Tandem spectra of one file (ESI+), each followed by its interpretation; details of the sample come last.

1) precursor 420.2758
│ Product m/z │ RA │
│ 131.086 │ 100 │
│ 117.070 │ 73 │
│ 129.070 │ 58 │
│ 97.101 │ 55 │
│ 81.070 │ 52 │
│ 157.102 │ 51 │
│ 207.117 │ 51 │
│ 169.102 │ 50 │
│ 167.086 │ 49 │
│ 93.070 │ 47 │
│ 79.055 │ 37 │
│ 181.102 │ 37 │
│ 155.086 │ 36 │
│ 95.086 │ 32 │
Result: [M+NH4]+ of C24H34O5; a weak lead is Macrolactin A, CC1CCCC=CC=CC(O)CC(O)CC=CC=CC(O)CC=CC=CC(=O)O1 or something close to it. Observed at 470 s.
Fragment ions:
- 79.055: C6H7+
- 81.070: C6H9+
- 93.070: C7H9+
- 95.086: C7H11+
- 97.101: C7H13+
- 117.070: C9H9+
- 129.070: C10H9+
- 131.086: C10H11+
- 155.086: C12H11+
- 157.102: C12H13+
- 167.086: C13H11+
- 169.102: C13H13+
- 181.102: C14H13+
- 207.117: C16H15+
Chance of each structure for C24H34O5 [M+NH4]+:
- Macrolactin A, CC1CCCC=CC=CC(O)CC(O)CC=CC=CC(O)CC=CC=CC(=O)O1: 40%
- Macrolactin L, CC1CCCC(O)C=CC2C(O)CC(O)CC2C=CC=CCC=CC=CC(=O)O1: 6%
- something else: 54%

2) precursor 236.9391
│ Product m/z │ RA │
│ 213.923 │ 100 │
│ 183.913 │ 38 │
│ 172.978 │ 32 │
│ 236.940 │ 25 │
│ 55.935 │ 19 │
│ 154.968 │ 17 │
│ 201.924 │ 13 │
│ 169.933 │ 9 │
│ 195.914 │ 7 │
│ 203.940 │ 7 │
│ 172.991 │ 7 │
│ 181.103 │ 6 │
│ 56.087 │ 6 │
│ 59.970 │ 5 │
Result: Reads as inorganic or metal-containing ion. Observed at 472 s.

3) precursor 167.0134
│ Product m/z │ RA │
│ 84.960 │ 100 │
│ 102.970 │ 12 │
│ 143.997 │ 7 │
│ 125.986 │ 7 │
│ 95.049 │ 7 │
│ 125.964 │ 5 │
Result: Reads as inorganic or metal-containing ion. Observed at 503 s.

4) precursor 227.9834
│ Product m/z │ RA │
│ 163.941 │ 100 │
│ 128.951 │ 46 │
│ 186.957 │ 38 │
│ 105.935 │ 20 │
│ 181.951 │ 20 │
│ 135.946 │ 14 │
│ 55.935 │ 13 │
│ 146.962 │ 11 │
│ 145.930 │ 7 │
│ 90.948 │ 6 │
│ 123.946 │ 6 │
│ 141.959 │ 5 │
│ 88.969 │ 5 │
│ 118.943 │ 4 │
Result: Reads as inorganic or metal-containing ion. Observed at 512 s.

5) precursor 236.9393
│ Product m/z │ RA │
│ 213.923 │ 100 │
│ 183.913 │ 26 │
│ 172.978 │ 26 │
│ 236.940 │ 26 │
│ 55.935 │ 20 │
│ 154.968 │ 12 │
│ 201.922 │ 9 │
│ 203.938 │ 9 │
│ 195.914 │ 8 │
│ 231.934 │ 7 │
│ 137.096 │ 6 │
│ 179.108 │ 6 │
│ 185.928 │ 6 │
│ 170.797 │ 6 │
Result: Reads as inorganic or metal-containing ion. Observed at 513 s.

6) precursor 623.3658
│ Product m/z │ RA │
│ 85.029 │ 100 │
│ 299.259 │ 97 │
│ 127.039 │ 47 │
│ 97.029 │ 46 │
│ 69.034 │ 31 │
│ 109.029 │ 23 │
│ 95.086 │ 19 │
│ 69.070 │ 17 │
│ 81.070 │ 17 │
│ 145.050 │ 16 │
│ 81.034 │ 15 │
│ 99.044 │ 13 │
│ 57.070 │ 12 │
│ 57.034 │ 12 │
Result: Ion formula probably C30H55O13+. Observed at 536 s.
Fragment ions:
- 57.034: C3H5O+
- 57.070: C4H9+
- 69.034: C4H5O+
- 69.070: C5H9+
- 81.034: C5H5O+
- 81.070: C6H9+
- 85.029: C4H5O2+
- 95.086: C7H11+
- 97.029: C5H5O2+
- 99.044: C5H7O2+
- 109.029: C6H5O2+
- 127.039: C6H7O3+
- 145.050: C6H9O4+
- 299.259: C18H35O3+

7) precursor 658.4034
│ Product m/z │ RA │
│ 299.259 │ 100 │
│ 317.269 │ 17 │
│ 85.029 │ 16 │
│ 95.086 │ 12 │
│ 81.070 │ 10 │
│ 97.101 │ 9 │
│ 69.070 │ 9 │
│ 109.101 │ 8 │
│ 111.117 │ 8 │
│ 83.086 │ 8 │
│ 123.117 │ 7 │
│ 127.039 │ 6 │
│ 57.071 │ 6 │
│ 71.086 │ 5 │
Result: Ion formula probably C30H60NO14+. Observed at 541 s.
Fragment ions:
- 57.071: C4H9+
- 69.070: C5H9+
- 71.086: C5H11+
- 81.070: C6H9+
- 83.086: C6H11+
- 85.029: C4H5O2+
- 95.086: C7H11+
- 97.101: C7H13+
- 109.101: C8H13+
- 111.117: C8H15+
- 123.117: C9H15+
- 127.039: C6H7O3+
- 299.259: C18H35O3+
- 317.269: C18H37O4+

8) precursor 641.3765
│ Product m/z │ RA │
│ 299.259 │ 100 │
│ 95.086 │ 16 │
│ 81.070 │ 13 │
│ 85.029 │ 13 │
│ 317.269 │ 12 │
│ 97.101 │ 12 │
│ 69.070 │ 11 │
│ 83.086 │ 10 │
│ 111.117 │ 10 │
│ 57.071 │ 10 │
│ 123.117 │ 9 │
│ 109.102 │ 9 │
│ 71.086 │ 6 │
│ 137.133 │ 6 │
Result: Ion formula probably C30H57O14+. Observed at 548 s.
Fragment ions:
- 57.071: C4H9+
- 69.070: C5H9+
- 71.086: C5H11+
- 81.070: C6H9+
- 83.086: C6H11+
- 85.029: C4H5O2+
- 95.086: C7H11+
- 97.101: C7H13+
- 109.102: C8H13+
- 111.117: C8H15+
- 123.117: C9H15+
- 137.133: C10H17+
- 299.259: C18H35O3+
- 317.269: C18H37O4+

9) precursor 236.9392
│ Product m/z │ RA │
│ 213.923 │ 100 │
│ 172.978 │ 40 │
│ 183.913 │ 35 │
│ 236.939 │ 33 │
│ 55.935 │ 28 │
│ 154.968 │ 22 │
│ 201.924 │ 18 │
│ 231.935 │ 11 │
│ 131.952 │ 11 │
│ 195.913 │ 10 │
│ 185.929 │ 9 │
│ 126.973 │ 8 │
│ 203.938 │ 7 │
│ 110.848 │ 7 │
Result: Reads as inorganic or metal-containing ion. Observed at 551 s.

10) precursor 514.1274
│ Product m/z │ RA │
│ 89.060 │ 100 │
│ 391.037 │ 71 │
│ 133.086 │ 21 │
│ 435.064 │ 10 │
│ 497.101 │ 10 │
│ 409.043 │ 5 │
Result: Precursor loses NH3 to 497.101. Formula candidates: C22H25N3NaO8S+ 0.70. The first would be C22H25N3O8S as [M+Na]+. Assuming C22H25N3NaO8S+: fragment formulas: 497.101 C22H22N2NaO8S+, 133.086 C6H13O3+, 89.060 C4H9O2+. Observed at 561 s.

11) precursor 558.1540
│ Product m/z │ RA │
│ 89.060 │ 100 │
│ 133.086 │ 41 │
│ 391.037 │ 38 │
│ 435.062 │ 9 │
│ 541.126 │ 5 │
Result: No confident match or formula. Observed at 563 s.

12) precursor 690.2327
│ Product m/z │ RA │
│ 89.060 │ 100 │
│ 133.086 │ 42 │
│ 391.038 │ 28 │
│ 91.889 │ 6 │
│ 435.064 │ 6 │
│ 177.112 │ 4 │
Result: Unknown. Observed at 565 s.

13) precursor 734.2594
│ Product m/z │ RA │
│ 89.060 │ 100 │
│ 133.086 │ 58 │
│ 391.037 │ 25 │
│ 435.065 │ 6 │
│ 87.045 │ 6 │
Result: Not annotated. Observed at 566 s.

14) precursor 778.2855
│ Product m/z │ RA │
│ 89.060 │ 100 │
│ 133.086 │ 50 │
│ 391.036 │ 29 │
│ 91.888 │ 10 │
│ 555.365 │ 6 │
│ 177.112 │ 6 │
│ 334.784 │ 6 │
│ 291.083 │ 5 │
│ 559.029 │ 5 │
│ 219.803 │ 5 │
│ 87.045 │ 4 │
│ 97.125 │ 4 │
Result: Not annotated. Observed at 566 s.

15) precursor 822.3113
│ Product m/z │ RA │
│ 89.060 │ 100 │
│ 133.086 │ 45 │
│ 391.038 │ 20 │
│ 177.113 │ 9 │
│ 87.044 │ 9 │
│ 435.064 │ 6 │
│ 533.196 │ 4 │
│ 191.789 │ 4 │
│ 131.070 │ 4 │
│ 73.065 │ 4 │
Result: No confident match or formula. Observed at 567 s.

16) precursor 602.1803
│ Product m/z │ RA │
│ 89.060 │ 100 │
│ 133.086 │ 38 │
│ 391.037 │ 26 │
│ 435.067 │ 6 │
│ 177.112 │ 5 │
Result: Unassigned. Observed at 569 s.

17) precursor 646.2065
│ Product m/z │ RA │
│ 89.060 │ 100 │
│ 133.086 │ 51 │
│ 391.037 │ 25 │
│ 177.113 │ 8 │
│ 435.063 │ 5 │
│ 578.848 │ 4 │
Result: Unknown. Observed at 570 s.

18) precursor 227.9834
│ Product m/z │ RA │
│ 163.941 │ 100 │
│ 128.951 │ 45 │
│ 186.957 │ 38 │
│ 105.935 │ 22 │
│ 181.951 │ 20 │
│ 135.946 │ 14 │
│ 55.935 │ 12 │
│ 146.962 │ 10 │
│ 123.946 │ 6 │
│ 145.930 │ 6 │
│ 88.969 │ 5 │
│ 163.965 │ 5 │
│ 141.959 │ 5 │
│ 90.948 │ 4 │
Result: Reads as inorganic or metal-containing ion. Observed at 590 s.

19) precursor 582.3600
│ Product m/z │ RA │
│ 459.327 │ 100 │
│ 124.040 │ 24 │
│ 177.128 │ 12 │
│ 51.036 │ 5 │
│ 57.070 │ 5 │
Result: Formula candidates: C38H48NO4+ 0.58. Assuming C38H48NO4+: main product ions: 459.327 C32H43O2+, 177.128 C12H17O+, 124.040 C6H6NO2+, 57.070 C4H9+. Observed at 606 s.

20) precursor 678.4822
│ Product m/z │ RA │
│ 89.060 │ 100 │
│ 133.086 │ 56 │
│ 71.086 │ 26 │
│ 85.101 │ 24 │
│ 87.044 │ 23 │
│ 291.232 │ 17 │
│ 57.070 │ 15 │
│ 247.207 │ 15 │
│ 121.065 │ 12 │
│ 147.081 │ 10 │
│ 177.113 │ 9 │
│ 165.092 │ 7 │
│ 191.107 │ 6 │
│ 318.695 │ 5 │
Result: [M+NH4]+ of C35H64O11; a weak lead is CC(C)CCCCCCc1ccc(OCCOCCOCCOCCOCCOCCOCCOCCOCCOCCO)cc1 or something close to it. Class: Phenol ethers. Observed at 624 s.
Fragment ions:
- 57.070: C4H9+
- 71.086: C5H11+
- 85.101: C6H13+
- 87.044: C4H7O2+
- 89.060: C4H9O2+
- 121.065: C8H9O+
- 133.086: C6H13O3+
- 147.081: C10H11O+
- 165.092: C10H13O2+
- 177.113: C8H17O4+
- 191.107: C12H15O2+
- 247.207: C17H27O+
- 291.232: C19H31O2+
Chance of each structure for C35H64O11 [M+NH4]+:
- CCCCCCCCCc1ccc(OCCOCCOCCOCCOCCOCCOCCOCCOCCOCCO)cc1: 29%
- CCCCCCC(C)(C)c1ccc(OCCOCCOCCOCCOCCOCCOCCOCCOCCOCCO)cc1: 14%
- CC(C)C(C)CC(C)(C)c1ccc(OCCOCCOCCOCCOCCOCCOCCOCCOCCOCCO)cc1: 6%
- CC(C)CCCCCCc1ccc(OCCOCCOCCOCCOCCOCCOCCOCCOCCOCCO)cc1: 3%
- something else: 48%

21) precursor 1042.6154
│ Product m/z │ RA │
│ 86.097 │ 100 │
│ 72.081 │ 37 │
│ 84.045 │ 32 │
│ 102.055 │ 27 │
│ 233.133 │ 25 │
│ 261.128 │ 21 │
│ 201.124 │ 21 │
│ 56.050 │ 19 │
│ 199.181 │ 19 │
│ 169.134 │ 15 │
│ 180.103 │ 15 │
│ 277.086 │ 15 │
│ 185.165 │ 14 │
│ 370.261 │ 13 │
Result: No confident match or formula. Observed at 630 s.

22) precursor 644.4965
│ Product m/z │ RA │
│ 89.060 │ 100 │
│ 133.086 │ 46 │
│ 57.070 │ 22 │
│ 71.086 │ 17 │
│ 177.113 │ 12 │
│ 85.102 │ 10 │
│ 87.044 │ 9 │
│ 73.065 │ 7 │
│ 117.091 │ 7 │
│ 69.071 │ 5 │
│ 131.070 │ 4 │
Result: [M+NH4]+ of C32H66O11; a weak lead is CCCCCCCCCCCCOCCOCCOCCOCCOCCOCCOCCOCCOCCOCCO or something close to it. Class: Organooxygen compounds. Observed at 631 s.
Fragment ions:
- 57.070: C4H9+
- 69.071: C5H9+
- 71.086: C5H11+
- 73.065: C4H9O+
- 85.102: C6H13+
- 87.044: C4H7O2+
- 89.060: C4H9O2+
- 117.091: C6H13O2+
- 131.070: C6H11O3+
- 133.086: C6H13O3+
- 177.113: C8H17O4+
Chance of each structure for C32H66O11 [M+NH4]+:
- CCCCCCCCCCCCOCCOCCOCCOCCOCCOCCOCCOCCOCCOCCO: 54%
- something else: 46%

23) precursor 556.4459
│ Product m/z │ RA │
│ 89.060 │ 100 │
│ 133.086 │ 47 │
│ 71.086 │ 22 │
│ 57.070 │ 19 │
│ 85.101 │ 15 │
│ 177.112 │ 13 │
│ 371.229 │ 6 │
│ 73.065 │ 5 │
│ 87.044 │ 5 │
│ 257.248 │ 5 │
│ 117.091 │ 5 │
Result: Likely Octaethylene glycol monododecyl ether, CCCCCCCCCCCCOCCOCCOCCOCCOCCOCCOCCOCCO or a close isomer (C28H58O9, [M+NH4]+). Observed at 632 s.
Fragment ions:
- 57.070: C4H9+
- 71.086: C5H11+
- 73.065: C4H9O+
- 85.101: C6H13+
- 87.044: C4H7O2+
- 89.060: C4H9O2+
- 117.091: C6H13O2+
- 133.086: C6H13O3+
- 177.112: C8H17O4+
- 257.248: C16H33O2+
- 371.229: C16H35O9+
Chance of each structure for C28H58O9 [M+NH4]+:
- Octaethylene glycol monododecyl ether, CCCCCCCCCCCCOCCOCCOCCOCCOCCOCCOCCOCCO: 74%
- something else: 26%

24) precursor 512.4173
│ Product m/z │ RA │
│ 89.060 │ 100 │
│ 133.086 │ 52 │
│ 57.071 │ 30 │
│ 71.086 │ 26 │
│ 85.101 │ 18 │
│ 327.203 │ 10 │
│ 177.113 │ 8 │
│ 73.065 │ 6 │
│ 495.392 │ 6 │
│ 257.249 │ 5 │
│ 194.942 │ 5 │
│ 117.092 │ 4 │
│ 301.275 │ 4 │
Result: [M+NH4]+ of C26H54O8; a weak lead is Dodecylheptaglycol, CCCCCCCCCCCCOCCOCCOCCOCCOCCOCCOCCO or something close to it. Class: Organooxygen compounds. Observed at 633 s.
Fragment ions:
- 57.071: C4H9+
- 71.086: C5H11+
- 73.065: C4H9O+
- 85.101: C6H13+
- 89.060: C4H9O2+
- 117.092: C6H13O2+
- 133.086: C6H13O3+
- 177.113: C8H17O4+
- 257.249: C16H33O2+
- 327.203: C14H31O8+
Chance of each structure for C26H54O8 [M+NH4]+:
- Dodecylheptaglycol, CCCCCCCCCCCCOCCOCCOCCOCCOCCOCCOCCO: 53%
- something else: 47%

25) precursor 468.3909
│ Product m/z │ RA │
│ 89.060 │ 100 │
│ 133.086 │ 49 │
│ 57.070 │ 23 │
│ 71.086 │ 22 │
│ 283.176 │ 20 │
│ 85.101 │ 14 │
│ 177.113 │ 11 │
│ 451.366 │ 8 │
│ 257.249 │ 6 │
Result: [M+NH4]+ of C24H50O7; a weak lead is Hexaethylene glycol monododecyl ether, CCCCCCCCCCCCOCCOCCOCCOCCOCCOCCO or something close to it. Observed at 633 s.
Fragment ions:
- 57.070: C4H9+
- 71.086: C5H11+
- 85.101: C6H13+
- 257.249: C16H33O2+
- 283.176: C12H27O7+
Chance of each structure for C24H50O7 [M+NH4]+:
- Hexaethylene glycol monododecyl ether, CCCCCCCCCCCCOCCOCCOCCOCCOCCOCCO: 57%
- something else: 43%

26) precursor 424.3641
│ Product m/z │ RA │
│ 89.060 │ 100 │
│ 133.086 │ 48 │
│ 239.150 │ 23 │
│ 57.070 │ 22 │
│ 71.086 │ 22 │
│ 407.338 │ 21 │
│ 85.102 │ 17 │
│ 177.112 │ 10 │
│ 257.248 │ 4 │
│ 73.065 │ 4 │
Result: Likely Laureth-5, CCCCCCCCCCCCOCCOCCOCCOCCOCCO or a close isomer (C22H46O6, [M+NH4]+). Class: Organooxygen compounds. Observed at 634 s.
Fragment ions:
- 57.070: C4H9+
- 71.086: C5H11+
- 73.065: C4H9O+
- 85.102: C6H13+
- 239.150: C10H23O6+
- 407.338: C22H47O6+ loss of NH3
Chance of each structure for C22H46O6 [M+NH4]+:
- Laureth-5, CCCCCCCCCCCCOCCOCCOCCOCCOCCO: 80%
- something else: 20%

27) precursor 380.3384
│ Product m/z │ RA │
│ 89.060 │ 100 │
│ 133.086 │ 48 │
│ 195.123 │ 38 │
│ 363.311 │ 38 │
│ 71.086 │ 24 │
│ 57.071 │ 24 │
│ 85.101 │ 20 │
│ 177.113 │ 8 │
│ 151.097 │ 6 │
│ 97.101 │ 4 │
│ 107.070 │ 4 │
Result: Likely 3,6,9,12-Tetraoxatetracosan-1-ol, CCCCCCCCCCCCOCCOCCOCCOCCO or a close isomer (C20H42O5, [M+NH4]+). Class: Organooxygen compounds. Observed at 635 s.
Fragment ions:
- 57.071: C4H9+
- 71.086: C5H11+
- 85.101: C6H13+
- 97.101: C7H13+
- 107.070: C4H11O3+
- 151.097: C6H15O4+
- 195.123: C8H19O5+
- 363.311: C20H43O5+ loss of NH3
Chance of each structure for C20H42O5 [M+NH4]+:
- 3,6,9,12-Tetraoxatetracosan-1-ol, CCCCCCCCCCCCOCCOCCOCCOCCO: 80%
- 2-[2-[2-[2-(5-methylundecoxy)ethoxy]ethoxy]ethoxy]ethanol, CCCCCCC(C)CCCCOCCOCCOCCOCCO: 5%
- something else: 15%

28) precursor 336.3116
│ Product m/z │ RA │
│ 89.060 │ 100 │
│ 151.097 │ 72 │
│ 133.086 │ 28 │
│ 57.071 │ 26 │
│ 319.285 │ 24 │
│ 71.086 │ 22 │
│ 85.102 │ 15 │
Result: Likely Triethylene Glycol Monododecyl Ether, CCCCCCCCCCCCOCCOCCOCCO or a close isomer (C18H38O4, [M+NH4]+). Class: Organooxygen compounds. Observed at 637 s.
Fragment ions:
- 57.071: C4H9+
- 71.086: C5H11+
- 85.102: C6H13+
- 151.097: C6H15O4+
- 319.285: C18H39O4+ loss of NH3
Chance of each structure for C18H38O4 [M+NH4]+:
- Triethylene Glycol Monododecyl Ether, CCCCCCCCCCCCOCCOCCOCCO: 71%
- 2-[2-[2-(10-methylundecoxy)ethoxy]ethoxy]ethanol, CC(C)CCCCCCCCCOCCOCCOCCO: 6%
- 2-[2-[2-(3-methylundecoxy)ethoxy]ethoxy]ethanol, CCCCCCCCC(C)CCOCCOCCOCCO: 5%
- 2-[2-[2-(9-methylundecoxy)ethoxy]ethoxy]ethanol, CCC(C)CCCCCCCCOCCOCCOCCO: 4%
- 2-[2-[2-(5-methylundecoxy)ethoxy]ethoxy]ethanol, CCCCCCC(C)CCCCOCCOCCOCCO: 3%
- something else: 11%

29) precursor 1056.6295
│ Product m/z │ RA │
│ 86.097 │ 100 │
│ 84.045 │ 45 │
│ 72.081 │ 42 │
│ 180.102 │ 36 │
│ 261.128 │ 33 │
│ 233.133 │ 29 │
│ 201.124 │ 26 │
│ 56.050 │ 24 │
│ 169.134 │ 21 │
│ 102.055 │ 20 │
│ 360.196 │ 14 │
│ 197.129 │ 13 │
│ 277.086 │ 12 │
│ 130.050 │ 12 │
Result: Not annotated. Observed at 639 s.

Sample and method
Source given for the study: AH 48
Mass spectrometer: Q Exactive
Title: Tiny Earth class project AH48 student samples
